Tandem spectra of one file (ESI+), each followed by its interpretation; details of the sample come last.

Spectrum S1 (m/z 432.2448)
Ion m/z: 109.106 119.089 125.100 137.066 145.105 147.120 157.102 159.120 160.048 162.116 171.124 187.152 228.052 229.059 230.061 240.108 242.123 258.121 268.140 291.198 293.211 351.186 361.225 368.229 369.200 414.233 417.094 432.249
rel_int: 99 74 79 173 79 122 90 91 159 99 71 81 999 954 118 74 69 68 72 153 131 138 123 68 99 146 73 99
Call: Neutral losses: H2O to 414.233. Ion formula probably C21H38NO6S+. The call may need more than this one scan. Estimated probability 0.63. tR 4.6 min.

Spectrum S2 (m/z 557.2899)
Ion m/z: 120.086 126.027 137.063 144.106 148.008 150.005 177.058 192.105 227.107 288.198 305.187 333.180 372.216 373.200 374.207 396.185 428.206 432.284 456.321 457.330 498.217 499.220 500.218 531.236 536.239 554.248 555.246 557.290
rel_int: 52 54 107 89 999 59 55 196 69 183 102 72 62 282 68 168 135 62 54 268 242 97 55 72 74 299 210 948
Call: Neutral losses: C3H9N to 498.217. C25H46N2NaO8S+; most likely C25H46N2O8S as [M+Na]+. No structure assigned. Another ion of the same compound would help confirm this. Estimated probability 0.71. tR 4.7 min.

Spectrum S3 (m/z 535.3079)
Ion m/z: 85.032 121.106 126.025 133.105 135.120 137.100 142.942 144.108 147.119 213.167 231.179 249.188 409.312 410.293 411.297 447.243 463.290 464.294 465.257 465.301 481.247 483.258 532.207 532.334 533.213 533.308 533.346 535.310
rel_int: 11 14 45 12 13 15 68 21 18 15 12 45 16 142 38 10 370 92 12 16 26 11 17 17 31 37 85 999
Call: C25H47N2O8S+; most likely C25H46N2O8S as [M+H]+. No structure assigned. This scan alone may not settle the call. Estimated probability 0.76. tR 4.7 min.
Ranked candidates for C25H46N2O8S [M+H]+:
- C[N+](C)(C)CC(CC(=O)[O-])OC(=O)CCCCCCCC=CCCCCCC(=O)NCCS(=O)(=O)O (in silico), p=0.16
- something else, p=0.84

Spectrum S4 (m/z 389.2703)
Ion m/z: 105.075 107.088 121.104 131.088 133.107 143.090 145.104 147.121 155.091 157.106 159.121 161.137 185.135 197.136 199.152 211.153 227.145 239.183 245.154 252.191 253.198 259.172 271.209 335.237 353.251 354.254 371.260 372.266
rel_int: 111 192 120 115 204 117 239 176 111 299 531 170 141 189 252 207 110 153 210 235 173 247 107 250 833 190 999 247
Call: Neutral losses: H2O to 371.260, 2 H2O to 353.251, 3 H2O to 335.237. Ion formula C24H37O4+; adduct and structure open. This scan alone may not settle the call. tR 4.7 min.

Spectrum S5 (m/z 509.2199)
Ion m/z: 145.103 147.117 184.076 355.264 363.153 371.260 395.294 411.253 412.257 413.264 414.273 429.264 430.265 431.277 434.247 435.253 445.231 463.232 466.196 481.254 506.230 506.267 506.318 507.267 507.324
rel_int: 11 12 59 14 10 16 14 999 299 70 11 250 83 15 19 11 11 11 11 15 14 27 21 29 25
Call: Neutral losses: SO3 to 429.264. C24H38NaO8S+; most likely C24H38O8S as [M+Na]+. No structure assigned. This scan alone may not settle the call. Estimated probability 0.73. tR 4.7 min.

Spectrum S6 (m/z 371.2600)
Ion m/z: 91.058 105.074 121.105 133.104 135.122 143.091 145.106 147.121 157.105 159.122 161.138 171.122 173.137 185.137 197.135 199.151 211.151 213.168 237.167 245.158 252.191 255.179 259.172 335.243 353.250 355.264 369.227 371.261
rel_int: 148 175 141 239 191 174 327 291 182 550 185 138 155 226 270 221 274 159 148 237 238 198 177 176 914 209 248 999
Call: Neutral losses: H2O to 353.250. Ion formula C24H35O3+; adduct and structure open. Some main peaks are unassigned, so the spectrum may be mixed. tR 4.7 min.

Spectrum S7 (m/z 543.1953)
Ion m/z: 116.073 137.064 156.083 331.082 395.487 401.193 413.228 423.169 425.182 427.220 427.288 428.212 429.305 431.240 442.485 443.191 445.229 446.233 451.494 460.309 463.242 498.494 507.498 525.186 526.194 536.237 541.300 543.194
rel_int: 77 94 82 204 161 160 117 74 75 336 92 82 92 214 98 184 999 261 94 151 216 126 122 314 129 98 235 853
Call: Neutral losses: H2O to 525.186. Formula: undetermined. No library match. tR 4.7 min.

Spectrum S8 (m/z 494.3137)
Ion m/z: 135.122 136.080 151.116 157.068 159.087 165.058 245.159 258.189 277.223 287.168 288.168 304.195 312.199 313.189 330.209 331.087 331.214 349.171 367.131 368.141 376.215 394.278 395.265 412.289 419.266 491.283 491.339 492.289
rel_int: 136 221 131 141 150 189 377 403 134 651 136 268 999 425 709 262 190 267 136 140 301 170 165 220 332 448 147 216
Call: Ion formula probably C27H44NO7+. The call may need more than this one scan. tR 4.7 min.

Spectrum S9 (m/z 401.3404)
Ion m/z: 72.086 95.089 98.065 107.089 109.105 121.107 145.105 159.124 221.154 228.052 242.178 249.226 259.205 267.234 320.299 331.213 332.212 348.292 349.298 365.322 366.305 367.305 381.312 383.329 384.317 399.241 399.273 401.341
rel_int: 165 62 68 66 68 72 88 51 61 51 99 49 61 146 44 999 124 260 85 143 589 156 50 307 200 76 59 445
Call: Neutral losses: NH3 to 384.317, H2O to 383.329, H2O + NH3 to 366.305. C22H45N2O4+; most likely C22H44N2O4 as [M+H]+. No structure assigned. tR 4.7 min.

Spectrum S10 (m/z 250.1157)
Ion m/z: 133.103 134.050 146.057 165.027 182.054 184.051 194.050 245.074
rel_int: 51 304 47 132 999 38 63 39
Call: Neutral losses: C5H8 to 182.054. Formula: undetermined. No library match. tR 4.7 min.

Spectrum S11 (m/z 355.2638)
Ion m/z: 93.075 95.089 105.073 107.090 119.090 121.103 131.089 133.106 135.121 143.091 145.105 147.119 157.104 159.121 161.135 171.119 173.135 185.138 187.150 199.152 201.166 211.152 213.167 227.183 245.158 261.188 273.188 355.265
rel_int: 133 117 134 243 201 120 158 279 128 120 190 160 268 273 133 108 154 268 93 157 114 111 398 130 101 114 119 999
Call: Ion formula C24H35O2+; adduct and structure open. Some main peaks are unassigned, so the spectrum may be mixed. tR 4.8 min.

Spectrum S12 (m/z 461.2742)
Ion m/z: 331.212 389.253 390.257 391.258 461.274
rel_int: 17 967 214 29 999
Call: C21H42NaO9+; most likely C21H42O9 as [M+Na]+. No structure assigned. Estimated probability 0.78. tR 4.8 min.
Ranked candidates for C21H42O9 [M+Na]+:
- CC(O)COC(C)COC(C)COC(C)COC(C)COC(C)COCCC(=O)O, p=0.24
- CC(O)COC(C)COC(C)COC(C)COC(C)COC(C)COC(C)C(=O)O (in silico), p=0.11
- something else, p=0.65

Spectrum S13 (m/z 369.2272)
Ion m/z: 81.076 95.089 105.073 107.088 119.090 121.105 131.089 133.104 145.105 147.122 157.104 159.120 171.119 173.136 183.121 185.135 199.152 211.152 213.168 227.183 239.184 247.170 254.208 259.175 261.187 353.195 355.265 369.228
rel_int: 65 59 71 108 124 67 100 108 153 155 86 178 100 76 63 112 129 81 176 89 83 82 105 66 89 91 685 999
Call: Ion formula C18H34NaO6+; adduct and structure open. Another ion of the same compound would help confirm this. tR 4.8 min.

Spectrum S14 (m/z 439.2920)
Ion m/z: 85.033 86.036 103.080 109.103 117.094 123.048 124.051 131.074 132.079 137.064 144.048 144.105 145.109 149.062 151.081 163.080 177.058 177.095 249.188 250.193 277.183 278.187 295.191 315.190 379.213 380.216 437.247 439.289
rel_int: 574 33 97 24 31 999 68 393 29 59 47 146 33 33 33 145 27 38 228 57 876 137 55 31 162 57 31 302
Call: Ion formula probably C21H43O9+. Another ion of the same compound would help confirm this. tR 4.8 min.

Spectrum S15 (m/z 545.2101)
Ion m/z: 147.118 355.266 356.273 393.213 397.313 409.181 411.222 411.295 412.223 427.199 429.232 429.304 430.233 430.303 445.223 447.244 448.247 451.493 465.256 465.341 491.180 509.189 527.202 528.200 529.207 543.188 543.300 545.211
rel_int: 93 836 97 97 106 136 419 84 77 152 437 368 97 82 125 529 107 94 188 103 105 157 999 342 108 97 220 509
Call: Neutral losses: H2O to 527.202, 2 H2O to 509.189, 3 H2O to 491.180, SO3 to 465.256. Formula: undetermined. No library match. tR 4.8 min.

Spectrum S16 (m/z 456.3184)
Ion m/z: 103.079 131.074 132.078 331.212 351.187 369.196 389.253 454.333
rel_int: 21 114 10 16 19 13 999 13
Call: C21H46NO9+; most likely C21H42O9 as [M+NH4]+. No structure assigned. This scan alone may not settle the call. Estimated probability 0.73. tR 4.8 min.

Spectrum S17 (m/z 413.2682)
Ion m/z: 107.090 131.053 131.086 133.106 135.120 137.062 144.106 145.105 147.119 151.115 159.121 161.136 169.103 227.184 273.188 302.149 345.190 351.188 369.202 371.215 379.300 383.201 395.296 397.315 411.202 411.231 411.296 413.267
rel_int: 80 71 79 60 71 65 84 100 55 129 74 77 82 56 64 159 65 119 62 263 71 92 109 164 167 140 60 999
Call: Ion formula probably C24H38NaO4+. This scan alone may not settle the call. tR 4.8 min.

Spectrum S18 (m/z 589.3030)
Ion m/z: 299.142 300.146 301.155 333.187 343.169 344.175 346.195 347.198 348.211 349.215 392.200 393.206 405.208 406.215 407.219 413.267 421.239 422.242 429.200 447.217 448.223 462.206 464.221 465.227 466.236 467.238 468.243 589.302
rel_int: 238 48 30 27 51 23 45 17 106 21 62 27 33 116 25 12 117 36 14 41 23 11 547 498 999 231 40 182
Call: C33H41N4O6+; most likely C33H40N4O6 as [M+H]+. No structure assigned. Likely class: Tetrapyrroles and derivatives. Estimated probability 0.86. tR 4.9 min.
Ranked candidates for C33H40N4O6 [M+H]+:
- CC=C1C(=CC2=NC(=Cc3[nH]c(CC4NC(=O)C(CC)=C4C)c(C)c3CCC(=O)O)C(CCC(=O)O)=C2C)NC(=O)C1C (in silico), p=0.13
- something else, p=0.87

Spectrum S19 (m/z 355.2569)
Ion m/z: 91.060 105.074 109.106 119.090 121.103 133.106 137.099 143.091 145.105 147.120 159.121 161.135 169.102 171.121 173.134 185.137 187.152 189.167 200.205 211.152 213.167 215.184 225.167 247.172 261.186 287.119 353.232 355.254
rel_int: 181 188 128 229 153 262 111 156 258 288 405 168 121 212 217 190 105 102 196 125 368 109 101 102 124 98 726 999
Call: Formula: undetermined. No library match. tR 4.9 min.

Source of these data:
Organism: Mus musculus
Instrument: impact
Preparation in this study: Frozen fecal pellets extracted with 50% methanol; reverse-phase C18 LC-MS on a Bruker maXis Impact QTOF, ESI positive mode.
Sample metadata: latitude and longitude as deposited: 32.84 N, 117.26 W; material: feces; time: day 17 post-infection; extract: 50% methanol; treatment: Trypanosoma cruzi infection (CL+Luc); infection phase: post; method: LC-MS C18 positive ESI, maXis Impact; health: Chagas disease (infected)
MassIVE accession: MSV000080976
